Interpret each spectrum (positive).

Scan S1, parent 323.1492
[145.1013 3120] (C11H13+)
[157.1013 3101] (C12H13+)
[159.1171 3455] (C12H15+)
[161.0963 3164] (C11H13O+)
[171.1169 3843] (C13H15+)
[199.1120 3152] (C14H15O+)
[203.1068 3384] (C13H15O2+)
[217.1225 4768] (C14H17O2+)
[231.1382 5562] (C15H19O2+ loss of C2H4O4)
[241.1227 3438] (C16H17O2+ loss of CH6O4)
[245.1176 4087] (C15H17O3+ loss of C2H6O3)
[259.1331 7534] (C16H19O3+ loss of CH2O2 + H2O)
[277.1438 5366] (C16H21O4+ loss of CH2O2)
[287.1282 3875] (C17H19O4+ loss of 2 H2O)
[287.1643 3918]
[305.1403 7935]
[305.1757 3818]
[323.1491 10000] (C17H23O6+ (precursor))
Ion C17H23O6+, likely [M+H]+ of C17H22O6; structure open. (p = 0.91). Observed at 5.7 min.

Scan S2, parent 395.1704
[87.0443 10000] (C4H7O2+)
[89.0599 1912] (C4H9O2+)
[113.0598 1892] (C6H9O2+)
[215.1072 1284] (C14H15O2+)
[229.1220 1326] (C15H17O2+)
[271.1337 1571] (C17H19O3+)
[285.1134 1392]
[285.1492 1510] (C18H21O3+)
[303.1245 1307]
[313.1447 2195] (C19H21O4+ loss of CH6O4)
[331.1201 1714]
[331.1553 2245] (C19H23O5+ loss of CH2O2 + H2O)
[341.1397 1262] (C20H21O5+ loss of 3 H2O)
[349.1298 1327]
[359.1506 2632]
[377.1240 1421]
[377.1634 2737]
[395.1709 1383] (C20H27O8+ (precursor))
Ion C20H27O8+, likely [M+H]+ of C20H26O8; structure open. (p = 0.89). Observed at 4.7 min.

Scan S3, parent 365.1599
[157.1011 3003] (C12H13+)
[171.1167 2759] (C13H15+)
[201.1119 2980] (C10H17O4+)
[213.1273 2863] (C15H17O+)
[241.1225 2980] (C16H17O2+)
[255.1380 4125] (C17H19O2+)
[259.1327 3222] (C16H19O3+)
[273.1487 3464] (C17H21O3+ loss of C2H4O4)
[283.1329 3755] (C18H19O3+ loss of CH6O4)
[287.1284 2954] (C17H19O4+ loss of C2H6O3)
[301.1436 6275] (C18H21O4+ loss of CH2O2 + H2O)
[319.1545 4823] (C18H23O5+ loss of CH2O2)
[329.1385 4922] (C19H21O5+ loss of 2 H2O)
[329.1754 2947]
[347.1497 7718] (C19H23O6+ loss of H2O)
[347.1870 2835]
[347.2332 10000]
[365.1611 9188] (C19H25O7+ (precursor))
Ion C19H25O7+, likely [M+H]+ of C19H24O7; structure open. (p = 0.88). Observed at 5.7 min.

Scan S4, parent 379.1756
[109.0649 3003] (C7H9O+)
[173.0961 3066] (C12H13O+)
[227.1073 3293] (C15H15O2+)
[241.1225 3162] (C16H17O2+)
[255.1383 3384] (C17H19O2+)
[269.1180 3289] (C17H17O3+)
[269.1539 3938] (C18H21O2+)
[287.1284 3521] (C17H19O4+ loss of C3H8O3)
[297.1489 5288] (C19H21O3+ loss of CH6O4)
[301.1443 3301] (C18H21O4+ loss of C2H6O3)
[315.1234 4280] (C18H19O5+ loss of C2H8O2)
[315.1595 7129] (C19H23O4+ loss of CH2O2 + H2O)
[333.1333 4143] (C18H21O6+ loss of C2H6O)
[333.1707 3843] (C19H25O5+ loss of CH2O2)
[343.1547 6343] (C20H23O5+ loss of 2 H2O)
[361.1279 4568]
[361.1661 7866]
[379.1771 10000] (C20H27O7+ (precursor))
Ion C20H27O7+, likely [M+H]+ of C20H26O7; structure open. (p = 0.94). Observed at 5.5 min.

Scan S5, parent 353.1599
[159.1170 3794] (C12H15+)
[173.0961 4011] (C12H13O+)
[187.1119 3801] (C13H15O+)
[201.1274 4314] (C14H17O+)
[215.1068 4697] (C14H15O2+)
[229.1223 5728] (C15H17O2+)
[243.1381 6055] (C16H19O2+)
[247.1332 3811] (C15H19O3+)
[261.1490 3730] (C16H21O3+ loss of C2H4O4)
[271.1331 7559] (C17H19O3+ loss of CH6O4)
[275.1282 4495] (C16H19O4+ loss of C2H6O3)
[289.1082 3635] (C16H17O5+ loss of C2H8O2)
[289.1437 10000] (C17H21O4+ loss of CH2O2 + H2O)
[307.1544 4529] (C17H23O5+ loss of CH2O2)
[317.1387 9390] (C18H21O5+ loss of 2 H2O)
[335.1142 3716]
[335.1503 9775]
[353.1605 8877] (C18H25O7+ (precursor))
Ion C18H25O7+, likely [M+H]+ of C18H24O7; structure open. (p = 0.84). Observed at 5.2 min.

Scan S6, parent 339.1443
[145.1013 3206] (C11H13+)
[149.0599 3650] (C9H9O2+)
[151.0754 3257] (C9H11O2+)
[173.0962 3245] (C12H13O+)
[191.1067 3447] (C12H15O2+)
[215.1067 3816] (C14H15O2+)
[219.1012 3252] (C13H15O3+)
[229.1223 4563] (C15H17O2+)
[233.1171 3445] (C14H17O3+)
[247.1329 3591] (C15H19O3+ loss of C2H4O4)
[257.1175 3967] (C16H17O3+ loss of CH6O4)
[261.1489 9116] (C16H21O3+ loss of CH2O4)
[275.1281 7266] (C16H19O4+ loss of CH2O2 + H2O)
[293.1389 4482] (C16H21O5+ loss of CH2O2)
[303.1230 4558] (C17H19O5+ loss of 2 H2O)
[303.1593 10000]
[321.1344 5781] (C17H21O6+ loss of H2O)
[339.1453 5688] (C17H23O7+ (precursor))
Ion C17H23O7+, likely [M+H]+ of C17H22O7; structure open. (p = 0.94). Observed at 4.9 min.

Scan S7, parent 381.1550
[187.0965 4395] (C9H15O4+)
[215.1069 3420] (C14H15O2+)
[229.1225 4358] (C15H17O2+)
[243.1379 3518] (C16H19O2+)
[257.1176 3547] (C16H17O3+)
[271.1332 6021] (C17H19O3+)
[289.1438 3477] (C17H21O4+ loss of C2H4O4)
[299.1281 5938] (C18H19O4+ loss of CH6O4)
[299.1645 3328]
[303.1235 3357] (C17H19O5+ loss of C2H6O3)
[317.1387 8018] (C18H21O5+ loss of CH2O2 + H2O)
[335.1497 5293] (C18H23O6+ loss of CH2O2)
[345.1336 6675] (C19H21O6+ loss of 2 H2O)
[345.1707 3000]
[349.0953 10000]
[363.1450 7998] (C19H23O7+ loss of H2O)
[363.1822 3743]
[381.1557 7212] (C19H25O8+ (precursor))
Ion C19H25O8+, likely [M+H]+ of C19H24O8; structure open. (p = 0.94). Observed at 5.1 min.

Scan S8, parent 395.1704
[157.1013 3650] (C12H13+)
[171.1168 3599] (C13H15+)
[173.0963 3477] (C12H13O+)
[225.1278 3655] (C16H17O+)
[229.1228 4150] (C15H17O2+)
[243.1382 4102] (C16H19O2+)
[271.1335 4365] (C17H19O3+)
[285.1129 3625] (C17H17O4+)
[285.1488 5229] (C18H21O3+)
[313.1439 7217] (C19H21O4+ loss of CH6O4)
[317.1395 4221] (C18H21O5+ loss of C2H6O3)
[331.1180 4460] (C18H19O6+ loss of C2H8O2)
[331.1546 8228] (C19H23O5+ loss of CH2O2 + H2O)
[341.1388 4229] (C20H21O5+ loss of 3 H2O)
[349.1655 3936] (C19H25O6+ loss of CH2O2)
[359.1495 7598] (C20H23O6+ loss of 2 H2O)
[377.1611 10000]
[395.1712 8530] (C20H27O8+ (precursor))
Ion C20H27O8+, likely [M+H]+ of C20H26O8; structure open. Class: Prenol lipids. (p = 0.96). Observed at 5.1 min.

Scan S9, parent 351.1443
[157.1013 3250] (C12H13+)
[171.1169 3416] (C13H15+)
[199.1118 3340] (C14H15O+)
[217.1224 2893] (C14H17O2+)
[227.1070 3730] (C15H15O2+)
[241.1223 4409] (C16H17O2+)
[243.1380 3015] (C16H19O2+)
[245.1170 3967] (C15H17O3+)
[259.1334 4397] (C16H19O3+ loss of C2H4O4)
[269.1176 3628] (C17H17O3+ loss of CH6O4)
[287.1287 7622] (C17H19O4+ loss of CH2O2 + H2O)
[287.1645 4102]
[305.1394 5889] (C17H21O5+ loss of CH2O2)
[315.1230 4456] (C18H19O5+ loss of 2 H2O)
[315.1597 4424]
[333.1360 8149]
[333.1718 3489]
[351.1446 10000] (C18H23O7+ (precursor))
Ion C18H23O7+, likely [M+H]+ of C18H22O7; structure open. (p = 0.88). Observed at 5.1 min.

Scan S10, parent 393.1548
[107.0856 3193] (C8H11+)
[109.0649 3118] (C7H9O+)
[161.0962 3833] (C11H13O+)
[241.1227 4138] (C16H17O2+)
[255.1383 3723] (C17H19O2+)
[283.1334 3904] (C18H19O3+)
[287.1284 3113] (C17H19O4+)
[301.1440 4382] (C18H21O4+ loss of C2H4O4)
[311.1281 3396] (C19H19O4+ loss of CH6O4)
[311.1647 3547]
[329.1388 6055] (C19H21O5+ loss of CH2O2 + H2O)
[329.1756 4143]
[347.1495 4563] (C19H23O6+ loss of CH2O2)
[357.1332 3943] (C20H21O6+ loss of 2 H2O)
[357.1711 4038]
[375.1447 6846] (C20H23O7+ loss of H2O)
[375.1823 5132]
[393.1536 10000] (C20H25O8+ (precursor))
Ion C20H25O8+, likely [M+H]+ of C20H24O8; structure open. (p = 0.89). Observed at 5.6 min.

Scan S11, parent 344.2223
[137.0962 210] (C9H13O+)
[162.1277 502] (C11H16N+)
[164.1434 227] (C11H18N+)
[176.1433 331] (C12H18N+)
[177.1512 1649] (C12H19N+•)
[190.1588 139]
[202.1589 1630] (C14H20N+)
[214.1590 217] (C15H20N+)
[229.1823 293]
[256.2061 187] (C18H26N+ loss of C3H4O3)
[263.1280 191]
[281.1382 153]
[282.2215 315] (C20H28N+ loss of CH2O3)
[291.1227 180]
[300.2322 4336] (C20H30NO+ loss of CO2)
[309.1331 312]
[327.1435 170]
[344.2221 10000] (C21H30NO3+ (precursor))
Ion C21H30NO3+, likely [M+H]+ of C21H29NO3; structure open. Class: Pyridines and derivatives. (p = 0.70). Observed at 5.1 min.
Structure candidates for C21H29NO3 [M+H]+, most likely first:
  CCc1cc(CCC2(C3CCCC3)CC(=O)CC(=O)O2)cc(CC)n1 0.30
  not listed 0.70

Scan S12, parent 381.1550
[171.1167 3621] (C13H15+)
[173.0962 3347] (C12H13O+)
[215.1069 3735] (C14H15O2+)
[229.1224 4800] (C15H17O2+)
[243.1380 3345] (C16H19O2+)
[253.1230 3196] (C17H17O2+)
[257.1175 5005] (C16H17O3+)
[271.1333 6450] (C17H19O3+)
[275.1281 3342] (C16H19O4+)
[289.1438 4241] (C17H21O4+ loss of C2H4O4)
[299.1281 6450] (C18H19O4+ loss of CH6O4)
[303.1238 3623] (C17H19O5+ loss of C2H6O3)
[317.1389 8438] (C18H21O5+ loss of CH2O2 + H2O)
[335.1494 5166] (C18H23O6+ loss of CH2O2)
[345.1335 6860] (C19H21O6+ loss of 2 H2O)
[345.1707 4133]
[363.1455 10000]
[381.1564 8203] (C19H25O8+ (precursor))
Ion C19H25O8+, likely [M+H]+ of C19H24O8; structure open. (p = 0.95). Observed at 4.9 min.

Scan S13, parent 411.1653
[81.0338 3665] (C5H5O+)
[109.0650 1949] (C7H9O+)
[127.0391 3831] (C6H7O3+)
[139.0305 2473]
[141.0281 2235]
[153.0549 3088] (C8H9O3+)
[177.0048 10000]
[241.1227 1891] (C16H17O2+)
[269.1177 1871] (C17H17O3+)
[283.1333 1969] (C18H19O3+)
[287.1283 2201] (C17H19O4+)
[301.1438 2739] (C18H21O4+)
[329.1385 3003] (C19H21O5+ loss of CH6O4)
[347.1495 3242] (C19H23O6+ loss of CH2O2 + H2O)
[375.1443 2571] (C20H23O7+ loss of 2 H2O)
[393.0513 2433]
[393.1511 3123]
[411.1604 2080] (C20H27O9+ (precursor))
Ion C20H27O9+, likely [M+H]+ of C20H26O9; structure open. (p = 0.94). Observed at 5.3 min.

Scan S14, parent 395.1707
[107.0856 4094] (C8H11+)
[109.0650 3970] (C7H9O+)
[157.1014 4089] (C12H13+)
[173.0963 3926] (C12H13O+)
[187.1121 3821] (C13H15O+)
[229.1226 3911] (C15H17O2+)
[243.1384 4172] (C16H19O2+)
[271.1334 5347] (C17H19O3+)
[285.1490 6348] (C18H21O3+)
[299.1283 4080] (C18H19O4+ loss of C2H8O4)
[303.1598 3958] (C18H23O4+ loss of C2H4O4)
[313.1442 7163] (C19H21O4+ loss of CH6O4)
[317.1393 3865] (C18H21O5+ loss of C2H6O3)
[331.1545 10000] (C19H23O5+ loss of CH2O2 + H2O)
[349.1658 4875] (C19H25O6+ loss of CH2O2)
[359.1496 7183] (C20H23O6+ loss of 2 H2O)
[377.1606 9707] (C20H25O7+ loss of H2O)
[395.1699 9102] (C20H27O8+ (precursor))
Ion C20H27O8+, likely [M+H]+ of C20H26O8; structure open. (p = 0.87). Observed at 5.9 min.

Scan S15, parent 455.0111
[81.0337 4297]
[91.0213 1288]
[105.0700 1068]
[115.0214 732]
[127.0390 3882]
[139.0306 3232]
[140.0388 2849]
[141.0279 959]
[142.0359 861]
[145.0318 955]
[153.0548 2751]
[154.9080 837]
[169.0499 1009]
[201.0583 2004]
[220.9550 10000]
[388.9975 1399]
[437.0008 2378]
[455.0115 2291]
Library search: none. No confident formula. Precursor loses H2O to 437.0008. Low-mass fragments fit 169.0499 C8H9O4+, 153.0548 C8H9O3+, 127.0390 C6H7O3+, 105.0700 C8H9+, 81.0337 C5H5O+. Observed at 5.5 min.

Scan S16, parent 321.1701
[107.0856 2971] (C8H11+)
[157.1013 3549] (C12H13+)
[159.1171 3167] (C12H15+)
[164.0708 5211]
[171.1170 3231] (C13H15+)
[173.0962 3010] (C12H13O+)
[187.1120 3154] (C13H15O+)
[215.1071 3289] (C14H15O2+)
[215.1437 2928] (C15H19O+)
[229.1228 3554] (C15H17O2+ loss of C3H8O3)
[257.1181 4086] (C16H17O3+ loss of C2H8O2)
[257.1541 6205] (C17H21O2+ loss of CH2O2 + H2O)
[275.1285 4220] (C16H19O4+ loss of C2H6O)
[275.1646 4396] (C17H23O3+ loss of CH2O2)
[285.1490 4399] (C18H21O3+ loss of 2 H2O)
[303.1236 4091]
[303.1595 8137] (C18H23O4+ loss of H2O)
[321.1706 10000] (C18H25O5+ (precursor))
Ion C18H25O5+, likely [M+H]+ of C18H24O5; structure open. (p = 0.89). Observed at 5.9 min.

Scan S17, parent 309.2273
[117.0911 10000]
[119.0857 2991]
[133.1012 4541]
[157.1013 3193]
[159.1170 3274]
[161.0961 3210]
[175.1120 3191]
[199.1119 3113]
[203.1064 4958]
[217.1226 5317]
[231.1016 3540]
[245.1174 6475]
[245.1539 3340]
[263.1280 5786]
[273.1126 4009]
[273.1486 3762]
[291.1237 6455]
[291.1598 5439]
Ion C15H33O6+, likely [M+H]+ of C15H32O6; structure open. Much of the strong signal is not assigned to this ion. Observed at 5.5 min.

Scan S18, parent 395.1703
[109.0649 4053] (C7H9O+)
[157.1014 4041] (C12H13+)
[229.1226 3853] (C15H17O2+)
[243.1384 4019] (C16H19O2+)
[257.1176 4050] (C16H17O3+)
[267.1383 3977] (C18H19O2+)
[271.1332 5190] (C17H19O3+)
[285.1487 5933] (C18H21O3+)
[289.1438 3726] (C17H21O4+)
[299.1283 3557] (C18H19O4+ loss of C2H8O4)
[313.1437 7896] (C19H21O4+ loss of CH6O4)
[317.1391 4050] (C18H21O5+ loss of C2H6O3)
[331.1545 9668] (C19H23O5+ loss of CH2O2 + H2O)
[341.1386 3804] (C20H21O5+ loss of 3 H2O)
[349.1655 5195] (C19H25O6+ loss of CH2O2)
[359.1493 9194] (C20H23O6+ loss of 2 H2O)
[377.1612 10000]
[395.1708 8979] (C20H27O8+ (precursor))
Ion C20H27O8+, likely [M+H]+ of C20H26O8; structure open. Class: Prenol lipids. (p = 0.94). Observed at 5.4 min.

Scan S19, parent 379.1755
[157.1013 3210] (C12H13+)
[171.1169 3269] (C13H15+)
[207.1575 7817]
[241.1226 3428] (C16H17O2+)
[255.1384 4097] (C17H19O2+)
[269.1539 4248] (C18H21O2+)
[273.1488 3440] (C17H21O3+)
[287.1287 3169] (C17H19O4+ loss of C3H8O3)
[287.1642 3201] (C18H23O3+ loss of C2H4O4)
[297.1490 5063] (C19H21O3+ loss of CH6O4)
[301.1441 3391] (C18H21O4+ loss of C2H6O3)
[315.1235 3647] (C18H19O5+ loss of C2H8O2)
[315.1595 7290] (C19H23O4+ loss of CH2O2 + H2O)
[333.1333 3772] (C18H21O6+ loss of C2H6O)
[333.1709 3997] (C19H25O5+ loss of CH2O2)
[343.1544 5747] (C20H23O5+ loss of 2 H2O)
[361.1661 8340]
[379.1771 10000] (C20H27O7+ (precursor))
Ion C20H27O7+, likely [M+H]+ of C20H26O7; structure open. (p = 0.91). Observed at 5.6 min.

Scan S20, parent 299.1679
[81.0701 1569] (C6H9+)
[83.0857 596] (C6H11+)
[93.0700 1339] (C7H9+)
[95.0856 1478] (C7H11+)
[105.0700 590] (C8H9+)
[107.0856 1216] (C8H11+)
[119.0857 553] (C9H11+)
[121.0649 673] (C8H9O+)
[121.1013 776] (C9H13+)
[123.1169 1356] (C9H15+)
[131.0162 918] (C5H7O2S+)
[131.0857 622] (C10H11+)
[135.0806 625] (C9H11O+)
[143.0163 1450] (C6H7O2S+)
[145.1013 551] (C11H13+)
[163.0755 770] (C10H11O2+)
[173.1327 1934] (C13H17+)
[299.1681 10000] (C16H27O3S+ (precursor))
Best ion formula, uncertain: C16H27O3S+. (p = 0.75). Observed at 4.7 min.

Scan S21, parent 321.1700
[157.1014 3081] (C12H13+)
[171.1169 3000] (C13H15+)
[173.0963 3342] (C12H13O+)
[187.1117 3118] (C13H15O+)
[187.1481 2874] (C14H19+)
[215.1072 2993] (C14H15O2+)
[215.1429 3032] (C15H19O+)
[229.1199 2844]
[243.1382 2859] (C16H19O2+ loss of C2H6O3)
[257.1255 3958]
[257.1541 6045] (C17H21O2+ loss of CH2O2 + H2O)
[275.1282 4321] (C16H19O4+ loss of C2H6O)
[275.1644 4119] (C17H23O3+ loss of CH2O2)
[285.1488 4292] (C18H21O3+ loss of 2 H2O)
[289.1549 9707]
[303.1237 4209]
[303.1597 8115] (C18H23O4+ loss of H2O)
[321.1709 10000] (C18H25O5+ (precursor))
Ion C18H25O5+, likely [M+H]+ of C18H24O5; structure open. (p = 0.88). Observed at 5.8 min.

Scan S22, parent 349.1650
[157.1012 2971] (C12H13+)
[171.1169 2821] (C13H15+)
[173.0962 2616] (C12H13O+)
[197.1327 2528] (C15H17+)
[225.1274 2676] (C16H17O+)
[229.1222 2761] (C15H17O2+)
[243.1379 3318] (C16H19O2+)
[257.1540 3395] (C17H21O2+ loss of C2H4O4)
[267.1385 2631] (C18H19O2+ loss of CH6O4)
[271.1335 2692] (C17H19O3+ loss of C2H6O3)
[285.1489 6128] (C18H21O3+ loss of CH2O2 + H2O)
[285.1850 2787]
[303.1597 5238] (C18H23O4+ loss of CH2O2)
[313.0813 7723]
[313.1437 3973] (C19H21O4+ loss of 2 H2O)
[313.1806 2927]
[331.1547 7598] (C19H23O5+ loss of H2O)
[349.1660 10000] (C19H25O6+ (precursor))
Ion C19H25O6+, likely [M+H]+ of C19H24O6; structure open. (p = 0.87). Observed at 5.8 min.

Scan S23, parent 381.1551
[173.0964 3006] (C12H13O+)
[187.1117 2773] (C13H15O+)
[211.1124 2810] (C15H15O+)
[215.1070 3117] (C14H15O2+)
[229.1224 4064] (C15H17O2+)
[243.1022 3023] (C15H15O3+)
[243.1384 3849] (C16H19O2+)
[257.1178 4118] (C16H17O3+)
[271.1335 4926] (C17H19O3+)
[289.1441 3481] (C17H21O4+ loss of C2H4O4)
[299.1284 5535] (C18H19O4+ loss of CH6O4)
[303.1237 2800] (C17H19O5+ loss of C2H6O3)
[317.1390 7087] (C18H21O5+ loss of CH2O2 + H2O)
[335.1490 4898] (C18H23O6+ loss of CH2O2)
[345.1344 5820] (C19H21O6+ loss of 2 H2O)
[349.1388 3923]
[363.1458 7438]
[381.1539 10000] (C19H25O8+ (precursor))
Ion C19H25O8+, likely [M+H]+ of C19H24O8; structure open. (p = 0.95). Observed at 4.7 min.

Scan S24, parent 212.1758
[83.0856 275]
[105.0337 468] (C7H5O+)
[106.0369 667]
[107.0855 270]
[111.0443 315]
[138.0910 272]
[148.0757 1454]
[149.0600 366]
[150.0633 1514]
[150.0909 407]
[152.1057 381]
[152.1435 4348] (C10H18N+ loss of CH4N2O)
[153.0912 462]
[166.0951 492]
[166.1217 326]
[170.1541 10000] (C10H20NO+ loss of CH2N2)
[180.1016 405]
[212.1763 7690] (C11H22N3O+ (precursor))
Best ion formula, uncertain: C11H22N3O+. (p = 0.77). Observed at 5.7 min.

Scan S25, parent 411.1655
[109.0648 4968] (C7H9O+)
[123.0806 4390] (C8H11O+)
[173.0963 4263] (C12H13O+)
[241.1228 5420] (C16H17O2+)
[245.1171 4268] (C15H17O3+)
[269.1172 4773] (C17H17O3+)
[283.1330 4939] (C18H19O3+)
[287.1281 6021] (C17H19O4+)
[301.1436 6167] (C18H21O4+)
[311.1275 4563] (C19H19O4+)
[329.1383 8906] (C19H21O5+ loss of CH6O4)
[333.1338 4316] (C18H21O6+ loss of C2H6O3)
[347.1492 10000] (C19H23O6+ loss of CH2O2 + H2O)
[357.1330 5112] (C20H21O6+ loss of 3 H2O)
[365.1611 4426]
[375.1446 7773] (C20H23O7+ loss of 2 H2O)
[393.1534 9429] (C20H25O8+ loss of H2O)
[411.1666 7539] (C20H27O9+ (precursor))
Likely Bruceine D, CC1=CC(=O)C(O)C2(C)C1CC1OC(=O)C(O)C3(O)C4(C)OCC13C2C(O)C4O or a close isomer (C20H26O9, [M+H]+). (p = 0.71). Observed at 5.2 min.

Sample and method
Source given for the study: environmental samples
Instrument: Q Exactive
This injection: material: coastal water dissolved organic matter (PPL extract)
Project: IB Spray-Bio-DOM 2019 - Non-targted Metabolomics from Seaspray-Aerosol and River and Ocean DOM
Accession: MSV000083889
